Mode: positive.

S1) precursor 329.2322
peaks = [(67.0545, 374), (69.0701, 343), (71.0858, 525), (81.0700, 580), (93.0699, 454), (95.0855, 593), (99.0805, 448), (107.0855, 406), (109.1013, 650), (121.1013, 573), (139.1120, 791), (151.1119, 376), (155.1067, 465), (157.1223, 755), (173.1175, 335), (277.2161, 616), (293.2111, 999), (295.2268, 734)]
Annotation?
Ion C18H33O5+, likely [M+H]+ of C18H32O5; structure open. tR 4.1 min.
Fragment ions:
- 67.0545: C5H7+
- 69.0701: C5H9+
- 71.0858: C5H11+
- 81.0700: C6H9+
- 93.0699: C7H9+
- 95.0855: C7H11+
- 99.0805: C6H11O+
- 107.0855: C8H11+
- 109.1013: C8H13+
- 121.1013: C9H13+
- 139.1120: C9H15O+ (C9H18O4 lost)
- 151.1119: C10H15O+ (C8H18O4 lost)
- 155.1067: C9H15O2+ (C9H18O3 lost)
- 157.1223: C9H17O2+ (C9H16O3 lost)
- 173.1175: C9H17O3+ (C9H16O2 lost)
- 293.2111: C18H29O3+ (2 H2O lost)

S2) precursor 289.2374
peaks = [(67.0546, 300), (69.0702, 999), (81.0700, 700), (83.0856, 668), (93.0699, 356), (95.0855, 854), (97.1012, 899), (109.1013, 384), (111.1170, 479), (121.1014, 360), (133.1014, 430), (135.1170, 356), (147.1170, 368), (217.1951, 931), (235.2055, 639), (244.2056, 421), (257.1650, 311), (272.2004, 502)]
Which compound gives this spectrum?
Ion C16H33O4+, likely [M+H]+ of C16H32O4; structure open. tR 4.1 min.
Candidates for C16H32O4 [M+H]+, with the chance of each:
- 0.13 10,16-dihydroxyhexadecanoic acid, O=C(O)CCCCCCCCC(O)CCCCCCO
- 0.05 9,16-dihydroxy-palmitic acid, O=C(O)CCCCCCCC(O)CCCCCCCO
- 0.03 11,16-dihydroxyhexadecanoic acid, O=C(O)CCCCCCCCCC(O)CCCCCO
- 0.79 something else
Fragment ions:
- 67.0546: C5H7+
- 69.0702: C5H9+
- 81.0700: C6H9+
- 83.0856: C6H11+
- 93.0699: C7H9+ (C9H24O4 lost)
- 95.0855: C7H11+ (C9H22O4 lost)
- 97.1012: C7H13+ (C9H20O4 lost)
- 109.1013: C8H13+ (C8H20O4 lost)
- 111.1170: C8H15+ (C8H18O4 lost)
- 121.1014: C9H13+ (C7H20O4 lost)
- 133.1014: C10H13+ (C6H20O4 lost)
- 135.1170: C10H15+ (C6H18O4 lost)
- 147.1170: C11H15+ (C5H18O4 lost)
- 217.1951: C16H25+ (H8O4 lost)
- 235.2055: C16H27O+ (3 H2O lost)

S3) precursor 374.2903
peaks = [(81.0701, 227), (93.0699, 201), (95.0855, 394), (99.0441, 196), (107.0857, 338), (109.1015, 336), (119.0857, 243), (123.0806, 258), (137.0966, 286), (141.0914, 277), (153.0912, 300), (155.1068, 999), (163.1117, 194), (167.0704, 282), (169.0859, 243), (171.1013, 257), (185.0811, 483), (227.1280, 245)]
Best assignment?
Ion formula probably C20H40NO5+. tR 4.1 min.
Fragment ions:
- 81.0701: C6H9+
- 93.0699: C7H9+
- 95.0855: C7H11+
- 99.0441: C5H7O2+
- 107.0857: C8H11+
- 109.1015: C8H13+
- 119.0857: C9H11+
- 123.0806: C8H11O+
- 137.0966: C9H13O+
- 141.0914: C8H13O2+
- 153.0912: C9H13O2+
- 155.1068: C9H15O2+
- 163.1117: C11H15O+
- 167.0704: C9H11O3+
- 169.0859: C9H13O3+
- 171.1013: C9H15O3+
- 185.0811: C9H13O4+ (C11H27NO lost)

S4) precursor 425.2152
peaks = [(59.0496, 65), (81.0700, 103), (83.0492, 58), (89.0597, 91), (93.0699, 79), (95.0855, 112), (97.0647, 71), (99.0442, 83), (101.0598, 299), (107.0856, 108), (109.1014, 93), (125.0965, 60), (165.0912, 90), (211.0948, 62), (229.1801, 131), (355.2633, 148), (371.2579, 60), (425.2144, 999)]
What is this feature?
Low-mass fragments fit 165.0912 C10H13O2+, 125.0965 C8H13O+, 109.1014 C8H13+, 107.0856 C8H11+, 101.0598 C5H9O2+, 99.0442 C5H7O2+, 97.0647 C6H9O+, 95.0855 C7H11+, 93.0699 C7H9+, 89.0597 C4H9O2+, 83.0492 C5H7O+, 81.0700 C6H9+, 59.0496 C3H7O+. No confident formula. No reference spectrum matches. tR 4.1 min.

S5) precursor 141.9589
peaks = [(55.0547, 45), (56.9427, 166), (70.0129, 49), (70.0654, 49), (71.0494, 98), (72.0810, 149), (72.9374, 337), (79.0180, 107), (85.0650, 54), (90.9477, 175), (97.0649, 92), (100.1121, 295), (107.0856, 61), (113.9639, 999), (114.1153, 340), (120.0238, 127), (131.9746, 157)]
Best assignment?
Likely inorganic or metal-containing ion. tR 4.1 min.

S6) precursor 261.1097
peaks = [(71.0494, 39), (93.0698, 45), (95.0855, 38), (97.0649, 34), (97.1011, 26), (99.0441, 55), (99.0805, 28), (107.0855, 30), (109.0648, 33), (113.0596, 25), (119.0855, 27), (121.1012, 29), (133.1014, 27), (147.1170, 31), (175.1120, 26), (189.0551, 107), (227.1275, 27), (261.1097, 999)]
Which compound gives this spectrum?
Ion C13H18NaO4+, likely [M+Na]+ of C13H18O4; structure open. This ion alone may not settle the call. tR 4.1 min.
Fragment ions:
- 71.0494: C4H7O+ (C9H11NaO3 lost)
- 93.0698: C7H9+ (C6H9NaO4 lost)
- 95.0855: C7H11+ (C6H7NaO4 lost)
- 97.0649: C6H9O+ (C7H9NaO3 lost)
- 97.1011: C7H13+ (C6H5NaO4 lost)
- 99.0441: C5H7O2+ (C8H11NaO2 lost)
- 99.0805: C6H11O+ (C7H7NaO3 lost)
- 107.0855: C8H11+ (C5H7NaO4 lost)
- 109.0648: C7H9O+ (C6H9NaO3 lost)
- 113.0596: C6H9O2+ (C7H9NaO2 lost)
- 119.0855: C9H11+ (C4H7NaO4 lost)
- 121.1012: C9H13+ (C4H5NaO4 lost)
- 133.1014: C10H13+ (C3H5NaO4 lost)
- 147.1170: C11H15+ (C2H3NaO4 lost)
- 175.1120: C12H15O+ (CH3NaO3 lost)
- 261.1097: C13H18NaO4+ precursor

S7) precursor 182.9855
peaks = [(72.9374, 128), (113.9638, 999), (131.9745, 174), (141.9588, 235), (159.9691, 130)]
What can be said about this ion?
Likely inorganic or metal-containing ion. tR 4.1 min.

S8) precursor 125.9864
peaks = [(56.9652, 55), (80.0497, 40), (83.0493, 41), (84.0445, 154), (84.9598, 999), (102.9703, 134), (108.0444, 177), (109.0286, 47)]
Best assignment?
Likely calcium adduct ion: CaC3H4NO2+. tR 4.1 min.

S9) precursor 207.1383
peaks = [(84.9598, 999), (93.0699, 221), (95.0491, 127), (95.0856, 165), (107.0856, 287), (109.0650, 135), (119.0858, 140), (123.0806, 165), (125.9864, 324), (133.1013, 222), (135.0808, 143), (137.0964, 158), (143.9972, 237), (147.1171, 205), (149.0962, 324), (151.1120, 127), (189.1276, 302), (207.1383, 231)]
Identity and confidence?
Composition C13H19O2+; not identified further. tR 4.1 min.
Fragment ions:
- 93.0699: C7H9+ (C6H10O2 lost)
- 95.0491: C6H7O+ (C7H12O lost)
- 95.0856: C7H11+ (C6H8O2 lost)
- 107.0856: C8H11+ (C5H8O2 lost)
- 109.0650: C7H9O+ (C6H10O lost)
- 119.0858: C9H11+ (C4H8O2 lost)
- 123.0806: C8H11O+ (C5H8O lost)
- 133.1013: C10H13+ (C3H6O2 lost)
- 135.0808: C9H11O+ (C4H8O lost)
- 137.0964: C9H13O+ (C4H6O lost)
- 147.1171: C11H15+ (C2H4O2 lost)
- 149.0962: C10H13O+ (C3H6O lost)
- 151.1120: C10H15O+ (C3H4O lost)
- 189.1276: C13H17O+ (H2O lost)
- 207.1383: C13H19O2+ precursor

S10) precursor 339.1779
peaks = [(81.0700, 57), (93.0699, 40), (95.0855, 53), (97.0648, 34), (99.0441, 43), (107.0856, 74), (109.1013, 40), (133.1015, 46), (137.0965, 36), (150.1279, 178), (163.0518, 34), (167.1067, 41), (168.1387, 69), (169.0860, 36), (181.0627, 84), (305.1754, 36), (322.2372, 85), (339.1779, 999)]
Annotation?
Ion C16H28NaO6+, likely [M+Na]+ of C16H28O6; structure open. This ion alone may not settle the call. tR 4.1 min.
Fragment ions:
- 81.0700: C6H9+
- 93.0699: C7H9+
- 95.0855: C7H11+
- 97.0648: C6H9O+
- 99.0441: C5H7O2+
- 107.0856: C8H11+
- 109.1013: C8H13+
- 133.1015: C10H13+
- 137.0965: C9H13O+
- 167.1067: C10H15O2+ (C6H13NaO4 lost)
- 169.0860: C9H13O3+ (C7H15NaO3 lost)
- 339.1779: C16H28NaO6+ precursor

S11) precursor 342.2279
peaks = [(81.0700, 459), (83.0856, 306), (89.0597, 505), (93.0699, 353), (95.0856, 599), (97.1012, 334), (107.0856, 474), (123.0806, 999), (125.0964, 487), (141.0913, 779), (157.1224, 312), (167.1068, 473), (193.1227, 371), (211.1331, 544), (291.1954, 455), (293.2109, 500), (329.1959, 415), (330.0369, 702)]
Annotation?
Ion C18H32NO5+, likely [M+NH4]+ of C18H28O5; structure open. A better scan would help confirm this. tR 4.1 min.
Fragment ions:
- 81.0700: C6H9+
- 83.0856: C6H11+
- 93.0699: C7H9+
- 95.0856: C7H11+
- 97.1012: C7H13+
- 107.0856: C8H11+
- 123.0806: C8H11O+
- 125.0964: C8H13O+
- 141.0913: C8H13O2+
- 157.1224: C9H17O2+ (C9H15NO3 lost)
- 167.1068: C10H15O2+ (C8H17NO3 lost)
- 193.1227: C12H17O2+ (C6H15NO3 lost)
- 211.1331: C12H19O3+ (C6H13NO2 lost)

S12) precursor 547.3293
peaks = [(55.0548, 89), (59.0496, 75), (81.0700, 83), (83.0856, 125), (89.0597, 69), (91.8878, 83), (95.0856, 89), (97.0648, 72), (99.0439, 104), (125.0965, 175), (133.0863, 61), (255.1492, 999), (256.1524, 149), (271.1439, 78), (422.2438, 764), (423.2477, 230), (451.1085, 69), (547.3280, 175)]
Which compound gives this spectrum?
Ion C32H43N4O4+, likely [M+H]+ of C32H42N4O4; structure open. A better scan would help confirm this. tR 4.2 min.
Fragment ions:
- 55.0548: C4H7+
- 59.0496: C3H7O+
- 81.0700: C6H9+
- 83.0856: C6H11+
- 95.0856: C7H11+
- 97.0648: C6H9O+
- 99.0439: C5H7O2+
- 125.0965: C8H13O+
- 255.1492: C16H19N2O+
- 271.1439: C16H19N2O2+
- 422.2438: C25H32N3O3+ (C7H11NO lost)
- 547.3280: C32H43N4O4+ precursor

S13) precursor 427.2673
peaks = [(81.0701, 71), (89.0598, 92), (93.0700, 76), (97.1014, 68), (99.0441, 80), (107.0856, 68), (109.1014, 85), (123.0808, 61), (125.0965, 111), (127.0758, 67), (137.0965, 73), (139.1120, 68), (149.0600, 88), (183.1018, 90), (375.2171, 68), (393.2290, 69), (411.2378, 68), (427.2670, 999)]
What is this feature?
Ion C21H40NaO7+, likely [M+Na]+ of C21H40O7; structure open. This ion alone may not settle the call. tR 4.2 min.
Fragment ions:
- 81.0701: C6H9+
- 89.0598: C4H9O2+
- 93.0700: C7H9+
- 97.1014: C7H13+
- 99.0441: C5H7O2+
- 107.0856: C8H11+
- 109.1014: C8H13+
- 123.0808: C8H11O+
- 125.0965: C8H13O+
- 127.0758: C7H11O2+
- 137.0965: C9H13O+
- 139.1120: C9H15O+
- 149.0600: C9H9O2+
- 183.1018: C10H15O3+
- 427.2670: C21H40NaO7+ precursor

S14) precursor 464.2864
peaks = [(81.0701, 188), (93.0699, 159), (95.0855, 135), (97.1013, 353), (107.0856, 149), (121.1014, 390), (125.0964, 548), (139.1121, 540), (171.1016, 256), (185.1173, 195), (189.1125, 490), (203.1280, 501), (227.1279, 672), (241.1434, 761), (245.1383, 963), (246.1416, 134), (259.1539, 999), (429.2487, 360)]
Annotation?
Ion formula probably C22H42NO9+. tR 4.2 min.
Fragment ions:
- 81.0701: C6H9+
- 93.0699: C7H9+
- 95.0855: C7H11+
- 97.1013: C7H13+
- 107.0856: C8H11+
- 121.1014: C9H13+
- 125.0964: C8H13O+
- 139.1121: C9H15O+
- 171.1016: C9H15O3+
- 185.1173: C10H17O3+
- 189.1125: C9H17O4+
- 203.1280: C10H19O4+
- 227.1279: C12H19O4+
- 241.1434: C13H21O4+
- 245.1383: C12H21O5+
- 259.1539: C13H23O5+
- 429.2487: C22H37O8+ (H2O + NH3 lost)

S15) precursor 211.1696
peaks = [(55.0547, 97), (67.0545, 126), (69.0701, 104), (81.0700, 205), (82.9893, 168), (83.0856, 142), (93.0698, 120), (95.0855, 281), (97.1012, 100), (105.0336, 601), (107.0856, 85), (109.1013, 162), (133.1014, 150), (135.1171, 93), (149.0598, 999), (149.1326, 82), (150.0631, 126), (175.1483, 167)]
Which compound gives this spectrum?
Ion C13H23O2+, likely [M+H]+ of C13H22O2; structure open. tR 4.2 min.

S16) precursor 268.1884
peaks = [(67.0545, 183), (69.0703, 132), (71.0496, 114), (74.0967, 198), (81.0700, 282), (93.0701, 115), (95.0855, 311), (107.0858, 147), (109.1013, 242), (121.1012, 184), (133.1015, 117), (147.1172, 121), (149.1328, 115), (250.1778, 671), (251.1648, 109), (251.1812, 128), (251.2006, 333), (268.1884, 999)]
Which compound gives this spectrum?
Mass differences fit H2O to 250.1778. Low-mass fragments fit 74.0967 C4H12N+, 71.0496 C4H7O+, 69.0703 C5H9+, 67.0545 C5H7+. No confident formula. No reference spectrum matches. tR 4.2 min.

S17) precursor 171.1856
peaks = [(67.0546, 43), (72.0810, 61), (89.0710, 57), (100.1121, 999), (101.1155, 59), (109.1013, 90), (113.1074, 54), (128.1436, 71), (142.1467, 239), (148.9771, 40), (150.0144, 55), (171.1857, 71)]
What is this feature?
Ion C10H23N2+, likely [M+H]+ of C10H22N2; structure open. tR 4.2 min.
Candidates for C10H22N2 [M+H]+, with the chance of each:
- 0.17 N,N,N',N'-tetraethylethene-1,2-diamine, CCN(C=CN(CC)CC)CC
- 0.83 something else
Fragment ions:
- 67.0546: C5H7+ (C5H16N2 lost)
- 72.0810: C4H10N+ (C6H13N lost)
- 100.1121: C6H14N+ (C4H9N lost)
- 113.1074: C6H13N2+ (C4H10 lost)
- 128.1436: C8H18N+ (C2H5N lost)
- 171.1857: C10H23N2+ precursor

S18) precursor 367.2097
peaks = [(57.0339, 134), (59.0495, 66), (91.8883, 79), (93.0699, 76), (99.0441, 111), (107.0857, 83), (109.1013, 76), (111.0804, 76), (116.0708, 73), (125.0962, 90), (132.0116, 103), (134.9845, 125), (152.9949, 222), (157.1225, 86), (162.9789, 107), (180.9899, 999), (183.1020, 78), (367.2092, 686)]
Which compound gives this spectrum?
Ion formula probably C18H32NaO6+. This ion alone may not settle the call. tR 4.2 min.

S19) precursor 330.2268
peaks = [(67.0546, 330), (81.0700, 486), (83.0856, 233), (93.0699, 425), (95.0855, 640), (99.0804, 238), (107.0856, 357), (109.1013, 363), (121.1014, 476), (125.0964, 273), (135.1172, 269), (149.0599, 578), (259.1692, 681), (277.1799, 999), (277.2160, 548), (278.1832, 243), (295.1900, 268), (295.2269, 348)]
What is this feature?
Ion C17H32NO5+, likely [M+NH4]+ of C17H28O5; structure open. tR 4.2 min.
Fragment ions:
- 67.0546: C5H7+
- 81.0700: C6H9+
- 83.0856: C6H11+
- 93.0699: C7H9+
- 95.0855: C7H11+
- 99.0804: C6H11O+
- 107.0856: C8H11+
- 109.1013: C8H13+
- 121.1014: C9H13+
- 125.0964: C8H13O+
- 135.1172: C10H15+ (C7H17NO5 lost)
- 149.0599: C9H9O2+ (C8H23NO3 lost)
- 259.1692: C17H23O2+ (H9NO3 lost)
- 277.1799: C17H25O3+ (2 H2O + NH3 lost)
- 295.1900: C17H27O4+ (H2O + NH3 lost)

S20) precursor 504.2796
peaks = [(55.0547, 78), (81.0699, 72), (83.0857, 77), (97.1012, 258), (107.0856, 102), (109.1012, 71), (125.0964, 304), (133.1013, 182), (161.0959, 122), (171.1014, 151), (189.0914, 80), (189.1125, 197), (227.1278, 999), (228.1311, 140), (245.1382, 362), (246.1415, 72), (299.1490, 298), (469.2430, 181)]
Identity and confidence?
Mass differences fit H2O + NH3 to 469.2430. Tentative formulas, best first: C24H42NO10+ (92% of fragment height). If right, neutral C24H38O10, [M+NH4]+. Under C24H42NO10+: peaks explained: 469.2430 C24H37O9+, 299.1490 C15H23O6+, 245.1382 C12H21O5+, 227.1278 C12H19O4+, 189.1125 C9H17O4+, 189.0914 C12H13O2+, 171.1014 C9H15O3+, 161.0959 C11H13O+, 133.1013 C10H13+, 125.0964 C8H13O+, 109.1012 C8H13+, 107.0856 C8H11+, 97.1012 C7H13+, 83.0857 C6H11+, 81.0699 C6H9+, 55.0547 C4H7+. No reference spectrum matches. tR 4.2 min.

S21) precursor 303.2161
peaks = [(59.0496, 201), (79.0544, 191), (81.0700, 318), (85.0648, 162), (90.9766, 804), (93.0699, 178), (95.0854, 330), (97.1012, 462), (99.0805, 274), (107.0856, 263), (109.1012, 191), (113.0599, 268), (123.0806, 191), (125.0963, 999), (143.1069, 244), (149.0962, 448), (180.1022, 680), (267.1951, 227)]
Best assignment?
Ion formula probably C16H31O5+. This ion alone may not settle the call. tR 4.2 min.
Fragment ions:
- 59.0496: C3H7O+
- 79.0544: C6H7+
- 81.0700: C6H9+
- 85.0648: C5H9O+
- 93.0699: C7H9+
- 95.0854: C7H11+
- 97.1012: C7H13+
- 99.0805: C6H11O+
- 107.0856: C8H11+ (C8H20O5 lost)
- 109.1012: C8H13+ (C8H18O5 lost)
- 113.0599: C6H9O2+ (C10H22O3 lost)
- 123.0806: C8H11O+ (C8H20O4 lost)
- 125.0963: C8H13O+ (C8H18O4 lost)
- 143.1069: C8H15O2+ (C8H16O3 lost)
- 149.0962: C10H13O+ (C6H18O4 lost)
- 267.1951: C16H27O3+ (2 H2O lost)

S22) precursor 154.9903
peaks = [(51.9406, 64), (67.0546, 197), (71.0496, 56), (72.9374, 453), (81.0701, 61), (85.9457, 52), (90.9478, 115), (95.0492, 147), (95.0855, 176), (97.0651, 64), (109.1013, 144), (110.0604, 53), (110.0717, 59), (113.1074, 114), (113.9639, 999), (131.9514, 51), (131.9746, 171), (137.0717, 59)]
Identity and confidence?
Likely iron adduct ion: FeC4H7N2O+. tR 4.3 min.

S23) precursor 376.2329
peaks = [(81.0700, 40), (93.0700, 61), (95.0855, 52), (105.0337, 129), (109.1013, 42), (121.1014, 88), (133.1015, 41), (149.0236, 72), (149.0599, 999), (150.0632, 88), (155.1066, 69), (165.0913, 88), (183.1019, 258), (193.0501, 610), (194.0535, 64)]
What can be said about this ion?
Ion formula probably C18H34NO7+. A better scan would help confirm this. tR 4.3 min.
Fragment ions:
- 81.0700: C6H9+
- 93.0700: C7H9+
- 95.0855: C7H11+
- 105.0337: C7H5O+
- 109.1013: C8H13+
- 121.1014: C9H13+
- 133.1015: C10H13+
- 149.0236: C8H5O3+
- 149.0599: C9H9O2+
- 155.1066: C9H15O2+
- 165.0913: C10H13O2+
- 183.1019: C10H15O3+ (C8H19NO4 lost)
- 193.0501: C10H9O4+ (C8H25NO3 lost)

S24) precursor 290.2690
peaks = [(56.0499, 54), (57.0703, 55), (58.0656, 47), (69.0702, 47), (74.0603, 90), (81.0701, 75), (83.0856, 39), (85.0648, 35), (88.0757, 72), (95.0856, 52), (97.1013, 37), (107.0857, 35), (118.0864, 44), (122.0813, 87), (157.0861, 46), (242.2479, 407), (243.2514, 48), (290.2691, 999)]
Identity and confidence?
Ion formula probably C16H36NO3+. tR 4.3 min.
Candidates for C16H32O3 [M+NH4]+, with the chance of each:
- 0.10 16-hydroxypalmitic acid, O=C(O)CCCCCCCCCCCCCCCO
- 0.04 hydroxyhexadecanoate, CCCCCCCCCCCCCCC(O)C(=O)O
- 0.86 something else
Fragment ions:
- 56.0499: C3H6N+
- 57.0703: C4H9+
- 58.0656: C3H8N+
- 69.0702: C5H9+
- 74.0603: C3H8NO+
- 81.0701: C6H9+
- 83.0856: C6H11+
- 85.0648: C5H9O+
- 88.0757: C4H10NO+
- 95.0856: C7H11+ (C9H25NO3 lost)
- 97.1013: C7H13+ (C9H23NO3 lost)
- 107.0857: C8H11+ (C8H25NO3 lost)
- 118.0864: C5H12NO2+ (C11H24O lost)
- 122.0813: C4H12NO3+ (C12H24 lost)
- 242.2479: C15H32NO+ (CH4O2 lost)
- 290.2691: C16H36NO3+ precursor

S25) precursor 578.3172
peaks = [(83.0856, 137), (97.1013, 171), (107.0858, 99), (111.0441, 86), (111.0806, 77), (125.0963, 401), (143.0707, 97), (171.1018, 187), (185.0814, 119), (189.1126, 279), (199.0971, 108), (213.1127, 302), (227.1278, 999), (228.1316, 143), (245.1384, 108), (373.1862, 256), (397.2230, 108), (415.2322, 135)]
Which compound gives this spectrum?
Ion formula probably C27H48NO12+. tR 4.3 min.
Fragment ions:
- 83.0856: C6H11+
- 97.1013: C7H13+
- 107.0858: C8H11+
- 111.0441: C6H7O2+
- 111.0806: C7H11O+
- 125.0963: C8H13O+
- 143.0707: C7H11O3+
- 171.1018: C9H15O3+
- 185.0814: C9H13O4+
- 189.1126: C9H17O4+
- 199.0971: C10H15O4+
- 213.1127: C11H17O4+
- 227.1278: C12H19O4+
- 245.1384: C12H21O5+
- 373.1862: C18H29O8+
- 397.2230: C21H33O7+ (C6H15NO5 lost)
- 415.2322: C21H35O8+ (C6H13NO4 lost)

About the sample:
Source: Homo sapiens
Instrument: Q Exactive
Study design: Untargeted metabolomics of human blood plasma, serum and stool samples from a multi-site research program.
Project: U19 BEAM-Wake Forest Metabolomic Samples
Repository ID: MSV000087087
